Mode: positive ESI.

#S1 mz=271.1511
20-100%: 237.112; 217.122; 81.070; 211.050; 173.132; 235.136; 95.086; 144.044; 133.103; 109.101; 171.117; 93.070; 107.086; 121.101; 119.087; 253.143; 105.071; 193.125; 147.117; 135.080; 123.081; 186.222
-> Precursor loses H2O to 253.143. Fragments with one fitting formula: 171.117 C13H15+, 109.101 C8H13+, 107.086 C8H11+, 95.086 C7H11+, 93.070 C7H9+, 81.070 C6H9+. Ranked ion formulas (unconfirmed): C8H24N4O4P+ (74% of fragment height). Retention time: 167 s.

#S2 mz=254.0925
0-5%: 81.070; 95.086; 237.148; 109.101; 93.070; 133.101; 219.138; 195.141; 173.132; 183.092 [C12H11N2+]; 107.086; 105.070 [C8H9+]; 119.086; 201.127; 149.096 | 5-20%: 210.102 [C13H12N3+]; 226.097 [C13H12N3O+]; 138.055 [C7H8NO2+]; 93.045 [C5H5N2+] | 20-100%: 254.092 [C14H12N3O2+ (precursor)]; 91.055 [C7H7+]; 108.056 [C5H6N3+]
-> Best ion formula, uncertain: C14H12N3O2+. Estimated probability 0.55. Retention time: 167 s.

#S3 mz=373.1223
0-5%: 297.077; 179.066; 180.030; 147.044; 123.044; 206.081; 192.048; 201.066; 357.097; 152.072 | 5-20%: 296.073 [C17H14NO2S+]; 193.046; 179.035; 150.037 [C8H8NS+]; 195.061; 356.094 [C19H18NO4S+]; 194.081 [C10H12NO3+] | 20-100%: 178.032 [C9H8NOS+]
-> [M+H]+ of C19H20N2O4S; best candidate, uncertain: CC(=O)OC1C(=O)N(CCN)c2ccccc2SC1c1ccc(O)cc1. Class: Benzothiazepines. Estimated probability 0.65. Retention time: 166 s.
Possible structures for C19H20N2O4S [M+H]+ (probability): CC(=O)OC1C(=O)N(CCN)c2ccccc2SC1c1ccc(O)cc1, p=65%; other, p=35%

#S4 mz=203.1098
0-5%: 145.101; 159.117; 83.050; 118.086; 144.081; 121.065; 182.066; 84.089; 95.086; 158.060 | 5-20%: 107.086 [C8H11+]; 81.070 [C6H9+]; 143.107 [C8H15O2+]; 139.982; 98.105; 126.100; 115.058 [C6H11S+]; 79.055 [C6H7+]; 203.109 [C10H19O2S+ (precursor)] | 20-100%: 97.102 [C7H13+]; 125.096 [C8H13O+]; 83.086 [C6H11+]
-> Best ion formula, uncertain: C10H19O2S+. Estimated probability 0.84. Retention time: 165 s.

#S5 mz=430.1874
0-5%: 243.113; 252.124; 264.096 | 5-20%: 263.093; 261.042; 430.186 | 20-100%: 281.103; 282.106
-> No confident match or formula. Retention time: 164 s.

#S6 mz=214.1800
0-5%: 151.111 [C10H15O+]; 133.101; 175.027; 99.044; 157.101; 179.107; 186.091; 100.076; 93.070; 88.040; 107.086; 109.102 | 5-20%: 170.154 [C10H20NO+]; 198.149 [C11H20NO2+]; 155.162; 198.185; 81.070 [C6H9+]; 95.086 [C7H11+]; 199.075; 86.097 [C5H12N+] | 20-100%: 154.159 [C10H20N+]; 214.180 [C12H24NO2+ (precursor)]
-> C12H24NO2+; most likely C12H23NO2 as [M+H]+. No structure assigned. Estimated probability 0.73. Retention time: 166 s.

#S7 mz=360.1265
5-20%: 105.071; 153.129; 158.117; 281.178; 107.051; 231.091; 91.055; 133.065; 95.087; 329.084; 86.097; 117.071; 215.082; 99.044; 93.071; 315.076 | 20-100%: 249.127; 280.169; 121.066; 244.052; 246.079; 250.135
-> Precursor loses SO3 to 280.169. Fragments with one fitting formula: 91.055 C7H7+, 86.097 C5H12N+. Retention time: 166 s.

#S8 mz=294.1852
0-5%: 215.085; 217.097; 233.133; 117.070; 153.070; 229.101; 115.054 | 5-20%: 216.093 [C17H12+•]; 84.081 [C5H10N+]; 191.085 [C15H11+]; 205.101 [C16H13+]; 232.120 | 20-100%: 276.174 [C20H22N+]; 231.117 [C18H15+]; 294.185 [C20H24NO+ (precursor)]; 277.178
-> Likely E-10-Hydroxyamitriptyline, CN(C)CCC=C1c2ccccc2CC(O)c2ccccc21 (C20H23NO, [M+H]+). Estimated probability 0.73. Retention time: 165 s.
Possible structures for C20H23NO [M+H]+ (probability): E-10-Hydroxyamitriptyline, CN(C)CCC=C1c2ccccc2CC(O)c2ccccc21, p=73%; CN(C)CCCC1(O)c2ccccc2C=Cc2ccccc21, p=5%; other, p=22%

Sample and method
Study organism: Homo sapiens
MS platform: Q Exactive
Preparation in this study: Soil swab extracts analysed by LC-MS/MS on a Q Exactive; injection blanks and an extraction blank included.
Setting: pine forest
Material: soil beneath corpse left hip
Health: post rupture
Time: 10 days since placement
Treatment: corpse decomposition
Study: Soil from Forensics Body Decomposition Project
